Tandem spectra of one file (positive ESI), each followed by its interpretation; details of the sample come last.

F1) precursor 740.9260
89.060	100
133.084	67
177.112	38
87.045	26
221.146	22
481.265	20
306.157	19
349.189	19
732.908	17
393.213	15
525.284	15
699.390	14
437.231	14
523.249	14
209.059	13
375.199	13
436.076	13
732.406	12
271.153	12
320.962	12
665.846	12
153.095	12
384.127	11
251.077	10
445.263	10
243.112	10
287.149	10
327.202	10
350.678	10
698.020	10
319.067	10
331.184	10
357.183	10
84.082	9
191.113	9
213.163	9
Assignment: Low-mass fragments fit 89.060 C4H9O2+, 87.045 C4H7O2+. Commonly read as 89.060 (polyethylene glycol unit), though other structures fit. Observed at 2.8 min.

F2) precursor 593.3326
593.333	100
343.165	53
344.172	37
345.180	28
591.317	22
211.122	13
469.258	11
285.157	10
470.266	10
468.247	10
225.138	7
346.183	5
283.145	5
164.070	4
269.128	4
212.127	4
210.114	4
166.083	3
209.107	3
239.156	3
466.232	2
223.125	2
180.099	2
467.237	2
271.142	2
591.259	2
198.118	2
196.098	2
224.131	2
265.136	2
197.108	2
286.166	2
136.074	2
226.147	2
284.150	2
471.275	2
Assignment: Likely formula C33H44N4O6 ([M+H]+, ion C33H45N4O6+). Class: Tetrapyrroles and derivatives. Observed at 2.9 min.
Assigned peaks: 593.333 C33H45N4O6+ precursor; 469.258 C28H37O6+ loss of C5H8N4; 468.247 C26H34N3O5+ loss of C7H11NO; 466.232 C26H32N3O5+ loss of C7H13NO; 345.180 C19H25N2O4+; 343.165 C19H23N2O4+; 285.157 C17H21N2O2+; 283.145 C17H19N2O2+; 271.142 C16H19N2O2+; 269.128 C16H17N2O2+; 225.138 C15H17N2+; 211.122 C14H15N2+; 209.107 C14H13N2+; 164.070 C9H10NO2+
Structure candidates for C33H44N4O6 [M+H]+, most likely first: CCC1=C(C)C(=O)NC1CC1=NC(=Cc2[nH]c(CC3NC(=O)C(CC)C3C)c(C)c2CCC(=O)O)C(CCC(=O)O)=C1C (in silico) (0.12); CCC=C(C)C(Cc1[nH]c(C=C2N=C(CC3NC(=O)C(C)=C3CC)C(C)=C2CCC(=O)O)c(CCC(=O)O)c1C)NC=O (0.04); something else (0.84)

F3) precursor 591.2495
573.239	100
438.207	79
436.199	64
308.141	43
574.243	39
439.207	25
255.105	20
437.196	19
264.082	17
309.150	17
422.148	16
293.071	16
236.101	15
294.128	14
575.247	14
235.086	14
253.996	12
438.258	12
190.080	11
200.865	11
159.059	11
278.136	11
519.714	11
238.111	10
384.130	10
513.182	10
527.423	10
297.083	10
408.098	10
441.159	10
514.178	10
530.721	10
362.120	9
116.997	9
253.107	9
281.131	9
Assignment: Likely formula C33H35FN2O7 ([M+H]+, ion C33H36FN2O7+). A better scan would help confirm this. Observed at 3.9 min.
Assigned peaks: 573.239 C33H34FN2O6+ loss of H2O; 513.182 C30H26FN2O5+ loss of C3H10O2; 439.207 C30H28FO2+ loss of C3H8N2O5; 438.258 C31H33FN+ loss of C2H3NO7; 362.120 C18H20NO7+; 309.150 C17H22FO4+; 278.136 C15H20NO4+; 264.082 C17H11FNO+; 255.105 C16H14FNO+•

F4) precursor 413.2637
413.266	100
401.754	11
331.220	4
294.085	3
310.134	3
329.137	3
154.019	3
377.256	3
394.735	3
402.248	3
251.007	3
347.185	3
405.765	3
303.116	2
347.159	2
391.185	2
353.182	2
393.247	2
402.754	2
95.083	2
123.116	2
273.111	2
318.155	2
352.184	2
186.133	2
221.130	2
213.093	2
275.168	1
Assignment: Tentative composition C24H38NaO4+. A better scan would help confirm this. Observed at 3.9 min.

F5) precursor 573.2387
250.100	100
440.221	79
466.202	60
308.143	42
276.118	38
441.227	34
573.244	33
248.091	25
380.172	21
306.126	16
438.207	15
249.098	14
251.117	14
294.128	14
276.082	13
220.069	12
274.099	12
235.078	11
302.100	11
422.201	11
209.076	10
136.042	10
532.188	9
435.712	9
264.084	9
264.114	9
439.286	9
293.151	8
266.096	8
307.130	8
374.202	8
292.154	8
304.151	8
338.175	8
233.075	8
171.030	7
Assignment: Likely formula C33H33FN2O6 ([M+H]+, ion C33H34FN2O6+). Class: Pyrroles. Observed at 3.9 min.
Assigned peaks: 573.244 C33H34FN2O6+ precursor; 293.151 C12H22FN2O5+; 276.118 C19H15FN+; 276.082 C18H11FNO+; 264.084 C13H14NO5+; 250.100 C14H15FO3+•; 249.098 C13H15NO4+•; 235.078 C16H10FN+•; 171.030 C4H8FO6+

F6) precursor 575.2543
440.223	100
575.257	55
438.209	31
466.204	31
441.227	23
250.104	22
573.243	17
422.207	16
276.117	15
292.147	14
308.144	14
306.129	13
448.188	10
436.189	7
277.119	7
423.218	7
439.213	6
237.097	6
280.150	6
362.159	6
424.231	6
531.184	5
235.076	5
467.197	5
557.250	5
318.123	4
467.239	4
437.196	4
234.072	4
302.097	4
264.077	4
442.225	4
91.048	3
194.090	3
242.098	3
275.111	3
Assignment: Tentatively ortho-Hydroxyatorvastatin, CC(C)c1c(C(=O)Nc2ccccc2O)c(-c2ccccc2)c(-c2ccc(F)cc2)n1CCC(O)CC(O)CC(=O)O or a related isomer (C33H35FN2O6, [M+H]+). A better scan would help confirm this. Observed at 3.9 min.
Assigned peaks: 575.257 C33H36FN2O6+ precursor; 466.204 C30H27FN2O2+•; 362.159 C19H24NO6+; 292.147 C20H19FN+; 280.150 C19H19FN+; 276.117 C19H15FN+
Structure candidates for C33H35FN2O6 [M+H]+, most likely first: ortho-Hydroxyatorvastatin, CC(C)c1c(C(=O)Nc2ccccc2O)c(-c2ccccc2)c(-c2ccc(F)cc2)n1CCC(O)CC(O)CC(=O)O (0.24); para-Hydroxyatorvastatin, CC(C)c1c(C(=O)Nc2ccc(O)cc2)c(-c2ccccc2)c(-c2ccc(F)cc2)n1CCC(O)CC(O)CC(=O)O (0.23); CC(C)c1c(C(=O)Nc2cccc(O)c2)c(-c2ccccc2)c(-c2ccc(F)cc2)n1CCC(O)CC(O)CC(=O)O (0.03); something else (0.50)

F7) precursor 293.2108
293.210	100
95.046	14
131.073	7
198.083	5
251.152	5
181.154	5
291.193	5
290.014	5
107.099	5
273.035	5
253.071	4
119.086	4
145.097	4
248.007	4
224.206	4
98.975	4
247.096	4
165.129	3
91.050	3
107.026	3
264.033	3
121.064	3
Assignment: Tentative composition C18H29O3+. A better scan would help confirm this. Observed at 4.4 min.

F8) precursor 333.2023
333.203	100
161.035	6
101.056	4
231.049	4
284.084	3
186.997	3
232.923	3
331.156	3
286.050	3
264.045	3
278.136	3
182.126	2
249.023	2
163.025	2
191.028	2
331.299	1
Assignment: Composition C18H30NaO4+; not identified further. This ion alone may not settle the call. Observed at 4.6 min.

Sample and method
Sample origin: Homo sapiens
Acquired on: maXis
Extract: methanol-water (1:1)
Material: feces
Method: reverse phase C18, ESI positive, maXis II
Clinical group: liver cirrhosis
Title: twin study
Tags: fecal, NAFLD, twins
